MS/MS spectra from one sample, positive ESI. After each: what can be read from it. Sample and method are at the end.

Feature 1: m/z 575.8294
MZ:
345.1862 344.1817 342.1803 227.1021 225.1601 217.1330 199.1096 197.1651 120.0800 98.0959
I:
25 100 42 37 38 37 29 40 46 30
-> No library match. No formula scored well. Small ions: 98.0959 C6H12N+. Elutes at 3.0 min.

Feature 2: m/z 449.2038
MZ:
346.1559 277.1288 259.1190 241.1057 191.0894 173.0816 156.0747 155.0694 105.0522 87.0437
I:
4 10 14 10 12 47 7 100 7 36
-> Best ion formula, uncertain: C20H33O11+. A better scan would help confirm this. Elutes at 3.1 min.
Candidates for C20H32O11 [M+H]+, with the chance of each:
CC(O)CC(=O)OC(C)CC(=O)OC(C)CC(=O)OC(C)CC(=O)OC(C)CC(=O)O, p=24%
CCC(O)C(=O)OC(CC)C(=O)OC(CC)C(=O)OC(CC)C(=O)OC(CC)C(=O)O, p=6%
not listed, p=70%
Fragment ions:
m/z 87.0437 C4H7O2+
m/z 155.0694 C8H11O3+
m/z 241.1057 C12H17O5+

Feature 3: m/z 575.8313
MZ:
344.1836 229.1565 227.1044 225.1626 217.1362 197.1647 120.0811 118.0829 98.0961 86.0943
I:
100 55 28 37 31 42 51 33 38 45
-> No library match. No formula scored well. Small ions: 98.0961 C6H12N+. Elutes at 3.1 min.

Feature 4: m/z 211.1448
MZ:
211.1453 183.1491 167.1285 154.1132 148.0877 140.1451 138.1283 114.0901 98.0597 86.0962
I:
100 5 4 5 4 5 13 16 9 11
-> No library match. No formula scored well. Losses from the precursor: CO to 183.1491. Small ions: 98.0597 C5H8NO+, 86.0962 C5H12N+. Elutes at 3.1 min.

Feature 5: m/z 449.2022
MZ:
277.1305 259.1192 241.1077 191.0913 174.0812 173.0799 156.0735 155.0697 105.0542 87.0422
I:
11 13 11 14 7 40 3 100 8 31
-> Best ion formula, uncertain: C20H33O11+. A better scan would help confirm this. Elutes at 3.1 min.
Candidates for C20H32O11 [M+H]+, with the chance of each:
CC(O)CC(=O)OC(C)CC(=O)OC(C)CC(=O)OC(C)CC(=O)OC(C)CC(=O)O, p=24%
CCC(O)C(=O)OC(CC)C(=O)OC(CC)C(=O)OC(CC)C(=O)OC(CC)C(=O)O, p=6%
not listed, p=70%
Fragment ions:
m/z 105.0542 C4H9O3+
m/z 155.0697 C8H11O3+
m/z 173.0799 C8H13O4+
m/z 191.0913 C8H15O5+

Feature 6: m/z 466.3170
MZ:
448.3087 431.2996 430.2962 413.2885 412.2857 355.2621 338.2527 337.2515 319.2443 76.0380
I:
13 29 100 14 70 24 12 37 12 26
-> The ion is C26H44NO6+. A better scan would help confirm this. Elutes at 3.1 min.

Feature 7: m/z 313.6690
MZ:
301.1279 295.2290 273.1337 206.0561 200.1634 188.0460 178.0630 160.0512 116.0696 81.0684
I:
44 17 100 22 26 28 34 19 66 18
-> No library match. No formula scored well. Elutes at 3.2 min.

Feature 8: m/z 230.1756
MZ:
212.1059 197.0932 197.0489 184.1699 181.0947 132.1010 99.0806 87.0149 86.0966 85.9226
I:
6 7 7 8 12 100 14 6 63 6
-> C12H24NO3+; most likely C12H23NO3 as [M+H]+. No structure assigned. Likely class: Carboxylic acids and derivatives. A better scan would help confirm this. Elutes at 3.2 min.
Fragment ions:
m/z 86.0966 C5H12N+
m/z 99.0806 C6H11O+
m/z 132.1010 C6H14NO2+ (C6H10O lost)
m/z 184.1699 C11H22NO+ (CH2O2 lost)

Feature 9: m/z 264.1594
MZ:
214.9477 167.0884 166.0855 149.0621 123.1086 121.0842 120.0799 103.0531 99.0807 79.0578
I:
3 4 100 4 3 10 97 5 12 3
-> C15H22NO3+; most likely C15H21NO3 as [M+H]+. No structure assigned. A better scan would help confirm this. Elutes at 3.3 min.
Candidates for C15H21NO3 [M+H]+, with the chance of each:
2-(4-methylpentanoylamino)-3-phenylpropanoic acid, CC(C)CCC(=O)NC(Cc1ccccc1)C(=O)O, p=12%
Phe-C6:0, CCCCCC(=O)NC(Cc1ccccc1)C(=O)O, p=5%
not listed, p=83%
Fragment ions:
m/z 99.0807 C6H11O+
m/z 103.0531 C8H7+
m/z 166.0855 C9H12NO2+ (C6H10O lost)

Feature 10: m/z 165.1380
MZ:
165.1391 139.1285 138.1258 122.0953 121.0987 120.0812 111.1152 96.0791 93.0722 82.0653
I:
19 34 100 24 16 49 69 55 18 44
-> Best ion formula, uncertain: C10H17N2+. A better scan would help confirm this. Much of the strong signal is not assigned to this ion. Elutes at 3.3 min.

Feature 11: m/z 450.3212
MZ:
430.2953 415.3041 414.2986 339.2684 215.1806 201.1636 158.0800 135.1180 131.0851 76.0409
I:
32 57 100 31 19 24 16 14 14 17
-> Tentatively glycodeoxycholic acid, CC(CCC(=O)NCC(=O)O)C1CCC2C3CCC4CC(O)CCC4(C)C3CC(O)C12C (C26H43NO5, [M+H]+). Elutes at 3.3 min.

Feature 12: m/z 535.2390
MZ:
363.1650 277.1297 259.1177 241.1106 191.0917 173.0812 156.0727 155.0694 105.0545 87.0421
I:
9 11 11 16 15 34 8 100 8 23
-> Best ion formula, uncertain: C24H39O13+. A better scan would help confirm this. Elutes at 3.3 min.
Candidates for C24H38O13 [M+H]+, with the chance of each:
CC(O)CC(=O)OC(C)CC(=O)OC(C)CC(=O)OC(C)CC(=O)OC(C)CC(=O)OC(C)CC(=O)O, p=27%
not listed, p=73%
Fragment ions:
m/z 105.0545 C4H9O3+
m/z 155.0694 C8H11O3+
m/z 173.0812 C8H13O4+
m/z 191.0917 C8H15O5+
m/z 259.1177 C12H19O6+
m/z 363.1650 C16H27O9+

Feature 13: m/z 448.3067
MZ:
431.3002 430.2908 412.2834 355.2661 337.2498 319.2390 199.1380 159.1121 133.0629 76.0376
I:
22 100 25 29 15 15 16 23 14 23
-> The ion is C26H42NO5+. Elutes at 3.3 min.

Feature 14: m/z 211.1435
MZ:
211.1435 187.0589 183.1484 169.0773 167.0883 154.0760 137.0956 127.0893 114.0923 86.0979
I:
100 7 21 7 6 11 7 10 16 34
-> Best ion formula, uncertain: C11H19N2O2+. Elutes at 3.3 min.

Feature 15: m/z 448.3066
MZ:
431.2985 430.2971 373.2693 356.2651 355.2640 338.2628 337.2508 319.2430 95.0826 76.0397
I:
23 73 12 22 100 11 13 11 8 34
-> C26H42NO5+; most likely C26H41NO5 as [M+H]+. No structure assigned. Elutes at 3.4 min.

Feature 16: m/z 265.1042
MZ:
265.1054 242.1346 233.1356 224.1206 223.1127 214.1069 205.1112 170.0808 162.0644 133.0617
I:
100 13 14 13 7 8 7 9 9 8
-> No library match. No formula scored well. Losses from the precursor: C5H8O4 to 133.0617. Small ions: 170.0808 C8H12NO3+. Elutes at 3.4 min.

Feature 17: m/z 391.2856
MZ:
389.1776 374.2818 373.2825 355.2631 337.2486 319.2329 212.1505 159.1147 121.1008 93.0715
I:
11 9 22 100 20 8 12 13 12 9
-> Best ion formula, uncertain: C24H39O4+. Likely class: Steroids and steroid derivatives. Elutes at 3.4 min.
Candidates, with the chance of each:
cholic acid, CC(CCC(=O)O)C1CCC2C3C(O)CC4CC(O)CCC4(C)C3CC(O)C12C as [M+H-H2O]+, p=7%
3a,7k-chenodeoxy-cholic-acid, CC(CCC(=O)O)C1CCC2C3C(=O)CC4CC(O)CCC4(C)C3CCC12C as [M+H]+, p=4%
not listed, p=89%
Fragment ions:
m/z 121.1008 C9H13+
m/z 355.2631 C24H35O2+ (2 H2O lost)

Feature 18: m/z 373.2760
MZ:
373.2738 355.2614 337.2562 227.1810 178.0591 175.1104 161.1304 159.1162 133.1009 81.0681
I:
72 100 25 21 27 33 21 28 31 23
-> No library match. No formula scored well. Small ions: 159.1162 C12H15+, 133.1009 C10H13+. Elutes at 3.4 min.

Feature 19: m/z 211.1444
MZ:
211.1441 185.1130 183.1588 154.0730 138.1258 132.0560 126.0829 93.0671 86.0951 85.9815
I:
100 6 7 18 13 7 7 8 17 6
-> [M+H]+ of C11H18N2O2; a weak lead is Cyclo(proline-leucine), CC(C)CC1NC(=O)C2CCCN2C1=O or something close to it. Elutes at 3.5 min.

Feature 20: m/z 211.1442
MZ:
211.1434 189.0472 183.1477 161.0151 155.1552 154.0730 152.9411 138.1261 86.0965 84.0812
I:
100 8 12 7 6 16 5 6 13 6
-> C11H19N2O2+; most likely C11H18N2O2 as [M+H]+. No structure assigned. Elutes at 3.5 min.

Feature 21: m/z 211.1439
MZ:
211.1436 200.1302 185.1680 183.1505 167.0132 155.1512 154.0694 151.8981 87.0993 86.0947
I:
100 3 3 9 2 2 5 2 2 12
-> C11H19N2O2+; most likely C11H18N2O2 as [M+H]+. No structure assigned. Elutes at 3.6 min.

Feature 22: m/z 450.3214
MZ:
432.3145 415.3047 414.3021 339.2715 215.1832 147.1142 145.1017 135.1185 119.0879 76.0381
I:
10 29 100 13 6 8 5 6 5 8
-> The ion is C26H44NO5+. A better scan would help confirm this. Elutes at 3.6 min.

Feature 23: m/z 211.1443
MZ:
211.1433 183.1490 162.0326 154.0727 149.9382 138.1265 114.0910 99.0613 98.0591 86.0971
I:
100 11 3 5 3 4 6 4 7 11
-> [M+H]+ of C11H18N2O2; a weak lead is Cyclo(proline-leucine), CC(C)CC1NC(=O)C2CCCN2C1=O or something close to it. Elutes at 3.6 min.

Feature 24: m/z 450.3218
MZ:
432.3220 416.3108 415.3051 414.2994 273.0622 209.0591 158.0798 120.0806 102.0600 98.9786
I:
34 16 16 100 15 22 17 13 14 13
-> [M+H]+ of C26H43NO5; a weak lead is glycodeoxycholic acid, CC(CCC(=O)NCC(=O)O)C1CCC2C3CCC4CC(O)CCC4(C)C3CC(O)C12C or something close to it. Much of the strong signal is not assigned to this ion. Elutes at 3.6 min.

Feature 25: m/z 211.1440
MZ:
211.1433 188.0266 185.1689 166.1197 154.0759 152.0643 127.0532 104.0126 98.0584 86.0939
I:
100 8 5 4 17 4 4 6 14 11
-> The ion is C11H19N2O2+. Elutes at 3.6 min.

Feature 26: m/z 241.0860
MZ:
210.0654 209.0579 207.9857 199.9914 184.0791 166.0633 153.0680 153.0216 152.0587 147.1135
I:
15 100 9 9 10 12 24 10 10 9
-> The ion is C15H13O3+. A better scan would help confirm this. Elutes at 3.6 min.

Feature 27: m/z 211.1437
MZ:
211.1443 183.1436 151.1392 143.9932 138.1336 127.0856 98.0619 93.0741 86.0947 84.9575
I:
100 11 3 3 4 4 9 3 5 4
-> The ion is C11H19N2O2+. Elutes at 3.7 min.

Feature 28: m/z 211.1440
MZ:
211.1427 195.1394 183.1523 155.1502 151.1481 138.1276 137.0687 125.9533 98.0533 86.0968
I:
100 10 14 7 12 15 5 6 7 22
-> [M+H]+ of C11H18N2O2; a weak lead is Cyclo(proline-leucine), CC(C)CC1NC(=O)C2CCCN2C1=O or something close to it. Elutes at 3.7 min.

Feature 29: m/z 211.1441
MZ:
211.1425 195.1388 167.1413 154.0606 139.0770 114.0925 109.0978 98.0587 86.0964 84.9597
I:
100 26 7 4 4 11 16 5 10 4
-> Best ion formula, uncertain: C11H19N2O2+. Elutes at 3.7 min.

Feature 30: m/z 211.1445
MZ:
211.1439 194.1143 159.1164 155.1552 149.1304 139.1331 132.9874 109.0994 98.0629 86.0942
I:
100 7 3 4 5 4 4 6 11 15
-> The ion is C11H19N2O2+. A better scan would help confirm this. Elutes at 3.7 min.

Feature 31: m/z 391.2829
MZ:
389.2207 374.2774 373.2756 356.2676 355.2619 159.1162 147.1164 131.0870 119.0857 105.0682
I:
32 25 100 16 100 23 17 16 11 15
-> The ion is C24H39O4+. Elutes at 3.8 min.

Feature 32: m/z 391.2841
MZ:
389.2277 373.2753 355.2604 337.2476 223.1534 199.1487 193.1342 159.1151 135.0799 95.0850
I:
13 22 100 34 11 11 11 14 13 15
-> The ion is C24H39O4+. Elutes at 3.8 min.

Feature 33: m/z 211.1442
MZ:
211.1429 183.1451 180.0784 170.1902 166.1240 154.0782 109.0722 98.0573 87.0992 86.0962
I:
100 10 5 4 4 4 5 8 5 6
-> Best ion formula, uncertain: C11H19N2O2+. Elutes at 3.9 min.

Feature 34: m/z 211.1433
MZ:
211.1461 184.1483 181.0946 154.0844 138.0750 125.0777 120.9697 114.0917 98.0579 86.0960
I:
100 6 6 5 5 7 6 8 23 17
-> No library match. No formula scored well. Small ions: 114.0917 C6H12NO+, 86.0960 C5H12N+. Elutes at 3.9 min.

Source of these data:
Source given for the study: Homo sapiens
MS platform: maXis
This injection: material: culture supernatant; setting: anaerobic; method: C18 reverse phase, positive ESI, maXis Impact HD; medium: brain heart infusion broth; extract: SPE, 100% methanol elution; strain: Peptoniphilus sp. BV3AC2
Study: HMP cultures full set
